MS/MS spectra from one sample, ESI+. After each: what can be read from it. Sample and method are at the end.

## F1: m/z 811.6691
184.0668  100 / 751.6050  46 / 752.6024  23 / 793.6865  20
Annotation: The ion is C47H92N2O6P+. A better scan would help confirm this. Some main peaks are unassigned, so the spectrum may be mixed. Elutes at 22.6 min.

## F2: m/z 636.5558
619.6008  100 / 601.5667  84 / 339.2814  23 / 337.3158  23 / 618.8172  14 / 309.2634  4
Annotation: The ion is C39H74NO5+. A better scan would help confirm this. Some main peaks are unassigned, so the spectrum may be mixed. Elutes at 22.7 min.

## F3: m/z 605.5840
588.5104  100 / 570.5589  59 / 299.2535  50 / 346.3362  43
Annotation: Likely inorganic or metal-containing ion. A better scan would help confirm this. Elutes at 22.7 min.

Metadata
Sample origin: Homo sapiens
Instrument: LTQ Velos ETD
Sample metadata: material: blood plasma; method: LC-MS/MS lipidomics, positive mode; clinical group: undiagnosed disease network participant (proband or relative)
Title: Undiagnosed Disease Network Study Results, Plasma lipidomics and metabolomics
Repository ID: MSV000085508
